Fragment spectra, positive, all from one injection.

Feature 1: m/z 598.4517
very strong (over 70%): 57.0339 [C3H5O+] | strong (30 to 70%): 157.1223 [C9H17O2+] | medium (10 to 30%): 59.0496 [C3H7O+] 89.0597 [C4H9O2+] 99.0804 [C6H11O+] 115.0753 [C6H11O2+] 281.2470 [C18H33O2+] | weak (up to 10%): 57.0703 58.0373 69.0702 71.0858 [C5H11+] 73.0650 79.0544 81.0700 [C6H9+] 83.0857 85.1013 87.0441 95.0856 97.0648 101.0961 [C6H13O+] 117.0909 [C6H13O2+] 133.0858 158.1259 159.1380 175.1328 177.1122 215.1642 [C12H23O3+] 447.3477
C30H64NO10+; most likely C30H60O10 as [M+NH4]+. No structure assigned. Elutes at 6.2 min.
Possible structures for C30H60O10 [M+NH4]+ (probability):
- 0.07 C=CCOCC(C)OCC(C)OCC(C)OCC(C)OCC(C)OCC(C)OCC(C)OCC(C)OCC(C)O (in silico)
- 0.04 C=CCOC(C)COC(C)COC(C)COC(C)COC(C)COC(C)COC(C)COC(C)COC(C)CO (in silico)
- 0.89 something else

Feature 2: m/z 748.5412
very strong (over 70%): 89.0597 [C4H9O2+] | strong (30 to 70%): 133.0858 | medium (10 to 30%): 57.0703 [C4H9+] 71.0858 [C5H11+] 85.1012 [C6H13+] 87.0441 [C4H7O2+] 177.1122 [C8H17O4+] 311.2360 [C22H31O+] | weak (up to 10%): 73.0650 [C4H9O+] 81.0700 [C6H9+] 93.0699 [C7H9+] 95.0491 [C6H7O+] 95.0854 [C7H11+] 105.0698 [C8H9+] 107.0854 [C8H11+] 117.0909 [C6H13O2+] 119.0855 [C9H11+] 121.1011 [C9H13+] 131.0854 [C10H11+] 133.1005 145.1012 [C11H13+] 157.1011 [C12H13+] 159.1168 [C12H15+] 171.1168 [C13H15+] 185.1322 [C14H17+] 253.1946 [C19H25+] 293.2258 [C22H29+] 371.2580 [C24H35O3+]
C36H78NO14+; most likely C36H74O14 as [M+NH4]+. No structure assigned. Likely class: Organooxygen compounds. Elutes at 6.2 min.
Possible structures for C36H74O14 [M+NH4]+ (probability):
- 0.43 CCCCCCCCCCOCCOCCOCCOCCOCCOCCOCCOCCOCCOCCOCCOCCOCCO
- 0.57 something else

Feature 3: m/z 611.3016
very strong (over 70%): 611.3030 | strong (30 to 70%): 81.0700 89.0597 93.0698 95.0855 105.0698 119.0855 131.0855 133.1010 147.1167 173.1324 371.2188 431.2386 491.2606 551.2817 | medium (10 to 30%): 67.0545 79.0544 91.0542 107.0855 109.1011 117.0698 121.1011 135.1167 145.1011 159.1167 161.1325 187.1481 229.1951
Neutral losses: C2H4O2 to 551.2817, C6H12O6 to 431.2386. Low-mass fragments fit 173.1324 C13H17+, 161.1325 C12H17+, 159.1167 C12H15+, 147.1167 C11H15+, 145.1011 C11H13+, 135.1167 C10H15+, 131.0855 C10H11+, 121.1011 C9H13+, 119.0855 C9H11+, 117.0698 C9H9+, 109.1011 C8H13+, 107.0855 C8H11+, 105.0698 C8H9+, 95.0855 C7H11+, 93.0698 C7H9+, 91.0542 C7H7+, 89.0597 C4H9O2+, 81.0700 C6H9+, 79.0544 C6H7+, 67.0545 C5H7+. Possible markers: 91.0542 (benzyl or tropylium), 89.0597 (polyethylene glycol unit). Formula candidates: C26H47N2O14+ (100% of fragment height). Elutes at 6.2 min.

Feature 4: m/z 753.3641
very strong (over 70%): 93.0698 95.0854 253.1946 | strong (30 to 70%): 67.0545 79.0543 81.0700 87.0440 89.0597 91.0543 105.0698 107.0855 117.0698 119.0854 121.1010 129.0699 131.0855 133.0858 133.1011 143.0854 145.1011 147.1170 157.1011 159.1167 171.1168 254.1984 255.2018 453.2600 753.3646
Formula candidates: C33H57N2O17+ (100% of fragment height); C45H53O10+ (94% of fragment height). If C33H57N2O17+: assigned ions: 453.2600 C23H37N2O7+, 253.1946 C19H25+, 171.1168 C13H15+, 159.1167 C12H15+, 157.1011 C12H13+, 147.1170 C11H15+, 145.1011 C11H13+, 143.0854 C11H11+, 131.0855 C10H11+, 129.0699 C10H9+, 121.1010 C9H13+, 119.0854 C9H11+, 117.0698 C9H9+, 107.0855 C8H11+, 105.0698 C8H9+, 95.0854 C7H11+, 93.0698 C7H9+, 91.0543 C7H7+, 89.0597 C4H9O2+, 87.0440 C4H7O2+, 81.0700 C6H9+, 79.0543 C6H7+, 67.0545 C5H7+. Elutes at 6.2 min.

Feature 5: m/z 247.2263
very strong (over 70%): 89.0597 | strong (30 to 70%): 57.0703 [C4H9+] 71.0858 [C5H11+] 85.1012 [C6H13+] 107.0702 [C4H11O3+] | medium (10 to 30%): 116.9859 134.9963 | weak (up to 10%): 55.0547 [C4H7+] 67.0545 69.0702 81.0701 [C6H9+] 83.0856 93.0698 95.0855 [C7H11+] 98.9753 98.9840 108.0737 109.1009 121.1010 123.1165 135.1167 146.0852 147.1164 155.0904 176.0960 177.0072 195.0173 217.1956
[M+H]+ of C14H30O3; a weak lead is 2-(2-decoxyethoxy)ethanol, CCCCCCCCCCOCCOCCO or something close to it. Likely class: Organooxygen compounds. Elutes at 6.2 min.
Possible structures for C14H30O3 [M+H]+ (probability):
- 0.67 2-(2-decoxyethoxy)ethanol, CCCCCCCCCCOCCOCCO
- 0.33 something else

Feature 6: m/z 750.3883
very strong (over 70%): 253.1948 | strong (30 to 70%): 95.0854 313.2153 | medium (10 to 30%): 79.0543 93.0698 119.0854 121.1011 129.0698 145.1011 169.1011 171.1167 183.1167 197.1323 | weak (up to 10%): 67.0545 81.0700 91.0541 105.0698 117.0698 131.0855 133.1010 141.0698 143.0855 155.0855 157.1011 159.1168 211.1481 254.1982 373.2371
Formula candidates: C35H60NO16+ (96% of fragment height). Top candidate: [M+NH4]+ of C35H56O16. If C35H60NO16+: peaks explained: 373.2371 C23H33O4+, 313.2153 C21H29O2+, 253.1948 C19H25+, 211.1481 C16H19+, 197.1323 C15H17+, 183.1167 C14H15+, 171.1167 C13H15+, 169.1011 C13H13+, 159.1168 C12H15+, 157.1011 C12H13+, 155.0855 C12H11+, 145.1011 C11H13+, 143.0855 C11H11+, 141.0698 C11H9+, 131.0855 C10H11+, 129.0698 C10H9+, 121.1011 C9H13+, 119.0854 C9H11+, 117.0698 C9H9+, 105.0698 C8H9+, 95.0854 C7H11+, 93.0698 C7H9+, 91.0541 C7H7+, 81.0700 C6H9+, 79.0543 C6H7+, 67.0545 C5H7+. Elutes at 6.2 min.

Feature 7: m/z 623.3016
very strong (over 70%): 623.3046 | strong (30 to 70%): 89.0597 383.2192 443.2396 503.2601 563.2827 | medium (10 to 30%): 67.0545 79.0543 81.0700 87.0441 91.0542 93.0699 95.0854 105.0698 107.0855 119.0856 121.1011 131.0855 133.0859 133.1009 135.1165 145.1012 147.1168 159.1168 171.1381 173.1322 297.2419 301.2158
Neutral losses: C2H4O2 to 563.2827, C6H12O6 to 443.2396. Low-mass fragments fit 173.1322 C13H17+, 171.1381 C10H19O2+, 159.1168 C12H15+, 147.1168 C11H15+, 145.1012 C11H13+, 135.1165 C10H15+, 131.0855 C10H11+, 121.1011 C9H13+, 119.0856 C9H11+, 107.0855 C8H11+, 105.0698 C8H9+, 95.0854 C7H11+, 93.0699 C7H9+, 91.0542 C7H7+, 89.0597 C4H9O2+, 87.0441 C4H7O2+, 81.0700 C6H9+, 79.0543 C6H7+, 67.0545 C5H7+. Possible markers: 91.0542 (benzyl or tropylium), 89.0597 (polyethylene glycol unit). Formula candidates: C27H47N2O14+ (100% of fragment height). Elutes at 6.2 min.

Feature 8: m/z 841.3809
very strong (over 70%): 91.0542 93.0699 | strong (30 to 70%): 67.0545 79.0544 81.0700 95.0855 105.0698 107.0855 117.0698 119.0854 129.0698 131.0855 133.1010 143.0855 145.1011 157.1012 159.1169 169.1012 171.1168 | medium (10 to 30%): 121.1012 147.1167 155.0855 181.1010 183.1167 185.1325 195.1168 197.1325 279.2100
Low-mass fragments fit 171.1168 C13H15+, 169.1012 C13H13+, 159.1169 C12H15+, 157.1012 C12H13+, 155.0855 C12H11+, 147.1167 C11H15+, 145.1011 C11H13+, 143.0855 C11H11+, 131.0855 C10H11+, 129.0698 C10H9+, 121.1012 C9H13+, 119.0854 C9H11+, 117.0698 C9H9+, 107.0855 C8H11+, 105.0698 C8H9+, 95.0855 C7H11+, 93.0699 C7H9+, 91.0542 C7H7+, 81.0700 C6H9+, 79.0544 C6H7+, 67.0545 C5H7+. Possible markers: 91.0542 (benzyl or tropylium). Elutes at 6.2 min.

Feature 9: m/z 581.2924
very strong (over 70%): 581.2905 [C28H46NaO11+ (precursor)] | strong (30 to 70%): 57.0339 [C3H5O+] 89.0597 [C4H9O2+] 133.0859 401.2295 [C22H34NaO5+] 461.2510 521.2713 [C26H42NaO9+] | medium (10 to 30%): 57.0703 [C4H9+] 59.0496 [C3H7O+] 67.0546 [C5H7+] 81.0699 [C6H9+] 87.0441 [C4H7O2+] 91.0541 [C7H7+] 93.0699 [C7H9+] 95.0491 [C6H7O+] 95.0855 [C7H11+] 104.1070 105.0696 [C8H9+] 107.0854 [C8H11+] 109.1012 [C8H13+] 117.0699 [C9H9+] 119.0855 [C9H11+] 131.0855 [C10H11+] 133.1008 145.1012 [C11H13+] 159.1170 [C12H15+] 201.1632 [C15H21+] 341.2090 [C20H30NaO3+]
Best ion formula, uncertain: C28H46NaO11+. Another ion of the same compound would help confirm this. Elutes at 6.2 min.

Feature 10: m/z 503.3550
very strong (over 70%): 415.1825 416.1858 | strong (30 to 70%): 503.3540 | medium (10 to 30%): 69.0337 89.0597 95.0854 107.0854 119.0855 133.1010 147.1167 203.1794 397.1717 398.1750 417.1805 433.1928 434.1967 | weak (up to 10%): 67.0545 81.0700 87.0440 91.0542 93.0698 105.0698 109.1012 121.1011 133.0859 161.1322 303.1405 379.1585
Ion formula C25H52NaO8+; adduct and structure open. Another ion of the same compound would help confirm this. Some main peaks are unassigned, so the spectrum may be mixed. Elutes at 6.2 min.

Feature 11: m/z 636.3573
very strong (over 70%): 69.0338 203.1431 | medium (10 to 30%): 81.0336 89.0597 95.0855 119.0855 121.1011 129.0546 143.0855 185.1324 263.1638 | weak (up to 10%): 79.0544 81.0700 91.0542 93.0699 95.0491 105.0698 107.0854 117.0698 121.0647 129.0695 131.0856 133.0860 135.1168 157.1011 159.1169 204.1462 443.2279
Formula candidates: C30H54NO13+ (100% of fragment height). If C30H54NO13+: peaks explained: 443.2279 C22H35O9+, 263.1638 C16H23O3+, 203.1431 C14H19O+, 185.1324 C14H17+, 159.1169 C12H15+, 157.1011 C12H13+, 143.0855 C11H11+, 135.1168 C10H15+, 131.0856 C10H11+, 129.0695 C10H9+, 129.0546 C6H9O3+, 121.1011 C9H13+, 121.0647 C8H9O+, 119.0855 C9H11+, 117.0698 C9H9+, 107.0854 C8H11+, 105.0698 C8H9+, 95.0855 C7H11+, 95.0491 C6H7O+, 93.0699 C7H9+, 91.0542 C7H7+, 89.0597 C4H9O2+, 81.0700 C6H9+, 81.0336 C5H5O+, 79.0544 C6H7+, 69.0338 C4H5O+. Elutes at 6.2 min.

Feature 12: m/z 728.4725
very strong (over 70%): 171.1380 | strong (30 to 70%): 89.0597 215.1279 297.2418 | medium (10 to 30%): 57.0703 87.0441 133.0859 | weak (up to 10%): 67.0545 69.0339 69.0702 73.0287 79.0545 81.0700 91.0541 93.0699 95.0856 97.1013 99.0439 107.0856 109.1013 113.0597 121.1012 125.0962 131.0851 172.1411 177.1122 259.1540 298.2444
Formula candidates: C42H66NO9+ (94% of fragment height). If C42H66NO9+: assigned ions: 297.2418 C18H33O3+, 259.1540 C13H23O5+, 215.1279 C11H19O4+, 171.1380 C10H19O2+, 109.1013 C8H13+, 97.1013 C7H13+, 95.0856 C7H11+, 87.0441 C4H7O2+, 81.0700 C6H9+, 67.0545 C5H7+, 57.0703 C4H9+. Elutes at 6.2 min.

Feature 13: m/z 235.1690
very strong (over 70%): 235.1692 [C15H23O2+ (precursor)] | medium (10 to 30%): 57.0703 [C4H9+ (piece *C(C)(C)C)] 179.1066 [C11H15O2+ (piece *c1cc(C=O)cc(C(C)(C)C)c1O)] | weak (up to 10%): 123.0439 [C7H7O2+] 180.1097 213.0795
[M+H]+ of C15H22O2, probably 3,5-Ditert-butyl-4-hydroxybenzaldehyde, CC(C)(C)c1cc(C=O)cc(C(C)(C)C)c1O. Elutes at 6.2 min.
Possible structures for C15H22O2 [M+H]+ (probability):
- 0.88 3,5-Ditert-butyl-4-hydroxybenzaldehyde, CC(C)(C)c1cc(C=O)cc(C(C)(C)C)c1O
- 0.06 3,5-Di-tert-butylsalicylaldehyde, CC(C)(C)c1cc(C=O)c(O)c(C(C)(C)C)c1
- 0.06 something else

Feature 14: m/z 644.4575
very strong (over 70%): 213.1848 [C13H25O2+] | medium (10 to 30%): 89.0597 [C4H9O2+] 133.0858 | weak (up to 10%): 57.0703 59.0496 71.0858 85.1012 87.0441 87.0804 95.0855 177.1121 214.1881 257.2106
C31H66NO12+; most likely C31H62O12 as [M+NH4]+. No structure assigned. Likely class: Fatty Acyls. Elutes at 6.2 min.
Possible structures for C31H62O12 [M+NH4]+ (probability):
- 0.20 CCCCCCCCCCC(=O)OCCOCCOCCOCCOCCOCCOCCOCCOCCOCCO (in silico)
- 0.80 something else

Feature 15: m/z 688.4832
very strong (over 70%): 213.1848 [C13H25O2+] | strong (30 to 70%): 89.0597 [C4H9O2+] | medium (10 to 30%): 133.0859 | weak (up to 10%): 57.0704 [C4H9+] 67.0546 71.0858 [C5H11+] 73.0287 [C3H5O2+] 73.0650 [C4H9O+] 81.0700 [C6H9+] 87.0441 [C4H7O2+] 91.0542 93.0698 [C7H9+] 95.0493 [C6H7O+] 95.0855 [C7H11+] 105.0698 119.0855 121.1010 131.0855 [C10H11+] 133.1006 145.1012 [C11H13+] 159.1169 171.1168 [C13H15+] 177.1126 [C8H17O4+] 214.1882 227.2007 281.2470 [C18H33O2+] 282.2504 311.2365 [C22H31O+]
C33H70NO13+; most likely C33H66O13 as [M+NH4]+. No structure assigned. Elutes at 6.3 min.
Possible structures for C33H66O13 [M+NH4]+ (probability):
- 0.19 CCCCCCCCCCC(=O)OCCOCCOCCOCCOCCOCCOCCOCCOCCOCCOCCO (in silico)
- 0.81 something else

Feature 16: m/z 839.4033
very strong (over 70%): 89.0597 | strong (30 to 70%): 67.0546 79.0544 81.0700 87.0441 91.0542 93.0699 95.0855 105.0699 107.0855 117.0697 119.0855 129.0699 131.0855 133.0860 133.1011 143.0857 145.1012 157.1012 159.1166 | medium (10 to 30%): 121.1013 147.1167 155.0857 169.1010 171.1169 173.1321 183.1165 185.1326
Low-mass fragments fit 173.1321 C13H17+, 171.1169 C13H15+, 169.1010 C13H13+, 159.1166 C12H15+, 157.1012 C12H13+, 155.0857 C12H11+, 147.1167 C11H15+, 145.1012 C11H13+, 143.0857 C11H11+, 131.0855 C10H11+, 129.0699 C10H9+, 121.1013 C9H13+, 119.0855 C9H11+, 117.0697 C9H9+, 107.0855 C8H11+, 105.0699 C8H9+, 95.0855 C7H11+, 93.0699 C7H9+, 91.0542 C7H7+, 89.0597 C4H9O2+, 87.0441 C4H7O2+, 81.0700 C6H9+, 79.0544 C6H7+, 67.0546 C5H7+. Possible markers: 91.0542 (benzyl or tropylium), 89.0597 (polyethylene glycol unit). Elutes at 6.3 min.

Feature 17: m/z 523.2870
very strong (over 70%): 523.2874 [C26H44NaO9+ (precursor)] | strong (30 to 70%): 343.2243 [C20H32NaO3+] 403.2456 463.2667 [C24H40NaO7+] | medium (10 to 30%): 81.0714 89.0611 93.0713 95.0869 121.1028 133.0876 133.1029 135.1168 [C10H15+] 147.1167 [C11H15+] 203.1794 [C15H23+] | weak (up to 10%): 57.0714 67.0557 87.0455 105.0714 107.0870 109.1027 119.0872 145.1012 [C11H13+] 149.1327 [C11H17+] 161.1324 [C12H17+] 184.0731 [C9H12O4+•] 243.2105 [C18H27+] 283.2027 [C18H28NaO+] 464.2701
C26H44NaO9+; most likely C26H44O9 as [M+Na]+. No structure assigned. Elutes at 6.3 min.

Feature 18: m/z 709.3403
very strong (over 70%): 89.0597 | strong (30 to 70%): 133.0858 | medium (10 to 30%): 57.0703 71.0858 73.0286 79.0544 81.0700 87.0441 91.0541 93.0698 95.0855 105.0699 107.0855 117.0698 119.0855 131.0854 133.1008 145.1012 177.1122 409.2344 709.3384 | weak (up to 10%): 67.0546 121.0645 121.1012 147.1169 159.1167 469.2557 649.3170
Formula candidates: C36H53O14+ (96% of fragment height); C29H58O17P+ (100% of fragment height); C31H53N2O16+ (100% of fragment height). Top candidate: [M+H]+ of C36H52O14. If C36H53O14+: peaks explained: 177.1122 C8H17O4+, 159.1167 C12H15+, 147.1169 C11H15+, 145.1012 C11H13+, 131.0854 C10H11+, 121.1012 C9H13+, 121.0645 C8H9O+, 119.0855 C9H11+, 117.0698 C9H9+, 107.0855 C8H11+, 105.0699 C8H9+, 95.0855 C7H11+, 93.0698 C7H9+, 91.0541 C7H7+, 89.0597 C4H9O2+, 87.0441 C4H7O2+, 81.0700 C6H9+, 79.0544 C6H7+, 73.0286 C3H5O2+, 71.0858 C5H11+, 67.0546 C5H7+, 57.0703 C4H9+. Elutes at 6.3 min.

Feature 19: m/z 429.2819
very strong (over 70%): 429.2832 [C21H42NaO7+ (precursor)] | strong (30 to 70%): 116.9858 149.0961 [C10H13O+] 189.1272 [C13H17O+] | medium (10 to 30%): 59.0495 [C3H7O+] 67.0546 [C5H7+] 79.0545 [C6H7+] 81.0700 [C6H9+] 91.0542 [C7H7+] 93.0699 [C7H9+] 95.0491 [C6H7O+] 95.0854 [C7H11+] 98.9753 105.0699 [C8H9+] 107.0853 [C8H11+] 109.1011 [C8H13+] 117.0697 [C9H9+] 119.0854 [C9H11+] 121.1010 [C9H13+] 131.0855 [C10H11+] 133.1010 134.9965 145.1011 [C11H13+] 175.1479 [C13H19+] 177.0070 215.1799 [C16H23+] 233.1900 [C16H25O+] 249.1128
Best ion formula, uncertain: C21H42NaO7+. Another ion of the same compound would help confirm this. Elutes at 6.3 min.

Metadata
Organism or sample type: Homo sapiens
Instrument: Q Exactive
Study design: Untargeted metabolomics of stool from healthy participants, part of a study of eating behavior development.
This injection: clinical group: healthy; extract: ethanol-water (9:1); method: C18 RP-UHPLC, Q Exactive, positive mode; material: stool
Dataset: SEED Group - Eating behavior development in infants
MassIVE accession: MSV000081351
